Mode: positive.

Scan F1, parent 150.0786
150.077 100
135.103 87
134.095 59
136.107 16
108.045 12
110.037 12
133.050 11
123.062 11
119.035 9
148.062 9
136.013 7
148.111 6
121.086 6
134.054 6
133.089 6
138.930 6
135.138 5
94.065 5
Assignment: Mass differences fit NH3 to 133.050, CH5N to 119.035. Retention 0.5 min.

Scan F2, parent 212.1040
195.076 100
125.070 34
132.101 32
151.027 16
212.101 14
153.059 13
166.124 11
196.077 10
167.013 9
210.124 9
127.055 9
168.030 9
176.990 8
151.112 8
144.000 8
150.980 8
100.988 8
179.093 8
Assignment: Tentative composition C9H14N3O3+. May be an in-source fragment. Retention 0.5 min.
Fragment ions: 212.101 = precursor; 195.076 = C9H11N2O3+ (loss of NH3); 125.070 = C6H9N2O+ (loss of C3H5NO2)

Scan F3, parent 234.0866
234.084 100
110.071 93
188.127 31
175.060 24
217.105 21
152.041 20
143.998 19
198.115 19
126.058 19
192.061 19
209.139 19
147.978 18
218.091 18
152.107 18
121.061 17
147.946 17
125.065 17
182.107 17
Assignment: Tentative composition C9H13N3NaO3+. Another ion of the same compound would help confirm this. Some main peaks are unassigned, so the spectrum may be mixed. Retention 0.5 min.

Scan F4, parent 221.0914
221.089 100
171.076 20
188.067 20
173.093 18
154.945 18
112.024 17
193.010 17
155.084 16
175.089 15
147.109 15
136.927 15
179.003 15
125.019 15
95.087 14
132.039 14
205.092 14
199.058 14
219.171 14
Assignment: The ion is C9H14N2NaO3+. Another ion of the same compound would help confirm this. Retention 0.6 min.

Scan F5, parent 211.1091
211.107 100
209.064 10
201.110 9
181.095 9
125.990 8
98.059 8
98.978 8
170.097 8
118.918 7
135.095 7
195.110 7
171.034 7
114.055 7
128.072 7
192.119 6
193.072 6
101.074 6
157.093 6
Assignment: Tentative composition C10H15N2O3+. Another ion of the same compound would help confirm this. Retention 0.7 min.

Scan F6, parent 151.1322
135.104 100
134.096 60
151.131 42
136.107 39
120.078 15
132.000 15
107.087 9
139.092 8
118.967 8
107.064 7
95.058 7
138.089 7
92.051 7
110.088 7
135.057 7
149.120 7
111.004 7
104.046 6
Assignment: No confident match or formula. Retention 0.8 min.

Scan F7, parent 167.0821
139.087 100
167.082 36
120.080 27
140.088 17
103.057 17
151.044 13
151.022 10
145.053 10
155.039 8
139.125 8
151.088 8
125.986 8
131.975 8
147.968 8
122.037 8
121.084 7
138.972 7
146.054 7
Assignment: Tentative composition C8H11N2O2+. Retention 0.9 min.
Fragment ions: 167.082 = precursor; 139.087 = C7H11N2O+ (loss of CO)

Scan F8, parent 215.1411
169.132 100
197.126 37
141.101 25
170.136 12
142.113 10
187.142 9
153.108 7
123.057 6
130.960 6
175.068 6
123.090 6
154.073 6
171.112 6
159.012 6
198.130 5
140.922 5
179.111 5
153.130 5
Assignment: Tentative composition C10H19N2O3+. Retention 0.9 min.
Fragment ions: 187.142 = C9H19N2O2+ (loss of CO); 171.112 = C8H15N2O2+ (loss of C2H4O); 169.132 = C9H17N2O+ (loss of CH2O2); 141.101 = C7H13N2O+ (loss of C3H6O2); 123.090 = C7H11N2+ (loss of C3H8O3)

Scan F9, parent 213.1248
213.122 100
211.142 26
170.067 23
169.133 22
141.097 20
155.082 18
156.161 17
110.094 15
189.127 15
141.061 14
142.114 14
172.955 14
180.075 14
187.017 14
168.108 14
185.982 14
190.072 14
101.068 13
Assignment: Tentative composition C10H17N2O3+. Another ion of the same compound would help confirm this. Some main peaks are unassigned, so the spectrum may be mixed. Retention 1.0 min.

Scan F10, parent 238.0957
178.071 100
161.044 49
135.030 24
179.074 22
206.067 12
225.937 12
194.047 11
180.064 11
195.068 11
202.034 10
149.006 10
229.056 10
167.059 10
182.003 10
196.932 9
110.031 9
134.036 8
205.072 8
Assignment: Mass differences fit CH4O to 206.067. Retention 1.0 min.

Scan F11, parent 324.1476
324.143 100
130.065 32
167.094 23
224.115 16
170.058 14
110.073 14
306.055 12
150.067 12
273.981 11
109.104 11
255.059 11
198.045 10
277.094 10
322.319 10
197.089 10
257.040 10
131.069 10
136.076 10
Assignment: No confident match or formula. Retention 1.2 min.

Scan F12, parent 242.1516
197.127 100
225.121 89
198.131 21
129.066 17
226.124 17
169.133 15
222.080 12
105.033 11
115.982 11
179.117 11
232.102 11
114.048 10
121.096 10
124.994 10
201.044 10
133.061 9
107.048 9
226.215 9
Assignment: Mass differences fit CH3NO to 197.127. Low-mass fragments fit 121.096 C4H13N2O2+. Ranked ion formulas (unconfirmed): C11H20N3O3+ (score 0.19, explains 54%). Retention 1.3 min.

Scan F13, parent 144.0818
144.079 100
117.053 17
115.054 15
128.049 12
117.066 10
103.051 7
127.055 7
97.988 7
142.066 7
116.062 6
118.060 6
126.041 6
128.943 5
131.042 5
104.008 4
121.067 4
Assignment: The ion is C10H10N+. Retention 1.5 min.

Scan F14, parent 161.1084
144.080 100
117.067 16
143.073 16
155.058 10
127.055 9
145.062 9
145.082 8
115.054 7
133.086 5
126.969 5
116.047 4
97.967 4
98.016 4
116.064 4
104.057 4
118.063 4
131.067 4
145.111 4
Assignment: Likely Tryptamine, NCCc1c[nH]c2ccccc12 (C10H12N2, [M+H]+). Likely class: Indoles and derivatives. Retention 1.5 min.
Fragment ions: 144.080 = C10H10N+ (loss of NH3); 118.063 = C8H8N+ (loss of C2H5N); 115.054 = C9H7+ (loss of CH6N2)
Possible structures for C10H12N2 [M+H]+ (probability): Tryptamine, NCCc1c[nH]c2ccccc12 79%; something else 21%

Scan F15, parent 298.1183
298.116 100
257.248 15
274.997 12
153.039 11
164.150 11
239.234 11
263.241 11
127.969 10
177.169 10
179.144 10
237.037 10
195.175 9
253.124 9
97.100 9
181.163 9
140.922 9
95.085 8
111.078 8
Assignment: The ion is C14H17N3NaO3+. Another ion of the same compound would help confirm this. Retention 1.5 min.

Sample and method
Source given for the study: mixed oral bacterial isolates
Acquired on: maXis
Preparation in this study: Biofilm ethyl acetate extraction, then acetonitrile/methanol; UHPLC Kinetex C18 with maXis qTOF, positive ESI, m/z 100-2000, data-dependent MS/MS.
This injection: material: biofilm extract
Project: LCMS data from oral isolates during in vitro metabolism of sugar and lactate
